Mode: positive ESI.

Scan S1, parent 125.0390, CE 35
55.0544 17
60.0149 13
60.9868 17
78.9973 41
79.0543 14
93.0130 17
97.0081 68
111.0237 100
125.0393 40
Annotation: Reads as aluminium adduct ion (AlC2H10O4+). Confidence 0.86. Retention 6.7 min.

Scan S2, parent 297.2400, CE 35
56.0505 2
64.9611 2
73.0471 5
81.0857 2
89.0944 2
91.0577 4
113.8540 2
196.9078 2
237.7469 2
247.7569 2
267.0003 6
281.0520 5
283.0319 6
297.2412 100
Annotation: Ion formula C16H34NaO3+; adduct and structure open. This ion alone may not settle the call. Retention 6.7 min.

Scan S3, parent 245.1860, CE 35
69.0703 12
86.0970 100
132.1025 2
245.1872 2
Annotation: Tentatively H-Leu-Ile-OH, CCC(C)C(NC(=O)C(N)CC(C)C)C(=O)O or a related isomer (C12H24N2O3, [M+H]+). Class: Carboxylic acids and derivatives. Confidence 0.52. Retention 6.7 min.
Structure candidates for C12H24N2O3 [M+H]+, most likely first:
Isoleucylisoleucine, CCC(C)C(N)C(=O)NC(C(=O)O)C(C)CC: 6%
Leucylleucine, CC(C)CC(N)C(=O)NC(CC(C)C)C(=O)O: 5%
H-Leu-Ile-OH, CCC(C)C(NC(=O)C(N)CC(C)C)C(=O)O: 5%
H-Ile-Leu-OH, CCC(C)C(N)C(=O)NC(CC(C)C)C(=O)O: 4%
something else: 80%
Peaks:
69.0703 C5H9+
86.0970 C5H12N+
245.1872 C12H25N2O3+ precursor

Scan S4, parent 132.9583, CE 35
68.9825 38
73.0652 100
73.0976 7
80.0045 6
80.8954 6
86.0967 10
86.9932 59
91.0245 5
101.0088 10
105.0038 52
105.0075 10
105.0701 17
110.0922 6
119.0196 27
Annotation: No formula scored well. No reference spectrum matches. The spectrum may be mixed. Retention 6.8 min.

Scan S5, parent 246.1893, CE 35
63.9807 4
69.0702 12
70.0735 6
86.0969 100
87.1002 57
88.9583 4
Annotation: Ion C12H25N2O3+, likely [M+H]+ of C12H24N2O3; structure open. Class: Carboxylic acids and derivatives. What was isolated is the M+1 isotope of that ion. Confidence 0.89. Retention 6.8 min.

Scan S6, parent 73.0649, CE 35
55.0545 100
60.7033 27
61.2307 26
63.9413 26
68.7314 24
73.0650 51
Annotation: Ion formula C4H9O+; adduct and structure open. Retention 6.8 min.

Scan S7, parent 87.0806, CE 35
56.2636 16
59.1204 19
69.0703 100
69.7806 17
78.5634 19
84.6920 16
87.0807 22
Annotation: Ion formula C5H11O+; adduct and structure open. This scan alone may not settle the call. Confidence 0.98. Retention 6.8 min.
Structure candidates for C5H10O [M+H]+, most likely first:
Cyclopentanol, OC1CCCC1: 13%
2-methyl-3-buten-2-ol, C=CC(C)(C)O: 7%
2-Methyltetrahydrofuran, CC1CCCO1: 3%
something else: 77%
Peaks:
69.0703 C5H9+ loss of H2O
87.0807 C5H11O+ precursor

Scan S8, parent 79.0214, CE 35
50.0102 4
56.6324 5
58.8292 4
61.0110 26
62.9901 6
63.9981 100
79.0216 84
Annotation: Dimethyl sulfoxide, C[S+](C)[O-]; C2H6OS, [M+H]+. No standard was run. Confidence 0.91. Retention 6.8 min.
Structure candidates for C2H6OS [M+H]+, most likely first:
Dimethyl sulfoxide, C[S+](C)[O-]: 91%
something else: 9%
Peaks:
61.0110 C2H5S+ loss of H2O
62.9901 CH3OS+ loss of CH4
79.0216 C2H7OS+ precursor

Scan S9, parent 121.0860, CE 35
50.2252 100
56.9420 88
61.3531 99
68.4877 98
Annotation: Tentative composition C5H13O3+. This scan alone may not settle the call. Much of the strong signal is not assigned to this ion. The spectrum may be mixed. Retention 6.8 min.

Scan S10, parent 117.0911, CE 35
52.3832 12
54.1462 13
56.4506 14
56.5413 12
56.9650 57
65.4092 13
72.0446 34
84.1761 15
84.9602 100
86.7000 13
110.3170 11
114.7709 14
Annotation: Ion C6H13O2+, likely [M+H]+ of C6H12O2; structure open. Much of the strong signal is not assigned to this ion. The spectrum may be mixed. Retention 6.8 min.

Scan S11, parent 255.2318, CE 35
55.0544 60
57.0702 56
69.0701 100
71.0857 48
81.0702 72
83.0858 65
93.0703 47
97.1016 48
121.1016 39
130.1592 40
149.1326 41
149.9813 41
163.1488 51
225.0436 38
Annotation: Ion C16H31O2+, likely [M+H]+ of C16H30O2; structure open. Confidence 0.82. The spectrum may be mixed. Retention 6.8 min.
Peaks:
55.0544 C4H7+
57.0702 C4H9+
69.0701 C5H9+
71.0857 C5H11+
81.0702 C6H9+
83.0858 C6H11+
93.0703 C7H9+
97.1016 C7H13+
121.1016 C9H13+

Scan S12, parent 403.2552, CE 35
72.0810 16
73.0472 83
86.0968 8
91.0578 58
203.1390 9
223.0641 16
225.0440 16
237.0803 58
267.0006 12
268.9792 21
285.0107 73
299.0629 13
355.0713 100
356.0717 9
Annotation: Likely siloxane background ion. Confidence 0.95. Retention 6.9 min.

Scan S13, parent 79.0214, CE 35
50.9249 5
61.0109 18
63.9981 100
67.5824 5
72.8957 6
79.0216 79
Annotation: [M+H]+ of C2H6OS; best candidate, uncertain: Dimethyl sulfoxide, C[S+](C)[O-]. Class: Sulfoxides. Confidence 0.57. Retention 6.9 min.
Structure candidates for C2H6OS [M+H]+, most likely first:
Dimethyl sulfoxide, C[S+](C)[O-]: 57%
2-Mercaptoethanol, OCCS: 11%
CC[SH]=O: 3%
something else: 29%
Peaks:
61.0109 C2H5S+ loss of H2O
79.0216 C2H7OS+ precursor

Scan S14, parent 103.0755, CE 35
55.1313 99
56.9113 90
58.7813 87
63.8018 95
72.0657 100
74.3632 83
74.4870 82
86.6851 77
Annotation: Tentative composition C5H11O2+. This scan alone may not settle the call. Much of the strong signal is not assigned to this ion. Retention 6.9 min.

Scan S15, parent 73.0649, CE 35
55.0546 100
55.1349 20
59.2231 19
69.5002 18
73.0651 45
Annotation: Ion formula C4H9O+; adduct and structure open. This scan alone may not settle the call. Confidence 0.98. Retention 6.9 min.
Structure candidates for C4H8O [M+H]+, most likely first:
2-methylpropanal, CC(C)C=O: 13%
Butanone, CCC(C)=O: 7%
Butanal, CCCC=O: 3%
something else: 77%
Peaks:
55.0546 C4H7+ loss of H2O
73.0651 C4H9O+ precursor

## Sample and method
Organism: Vibrio cholerae
MS platform: Thermo Fusion Orbitrap
Sample metadata: material: bacterial cells; strain: N16961 background; method: rp pos; factor: mutanat; sample source: Bacterial origin
Dataset: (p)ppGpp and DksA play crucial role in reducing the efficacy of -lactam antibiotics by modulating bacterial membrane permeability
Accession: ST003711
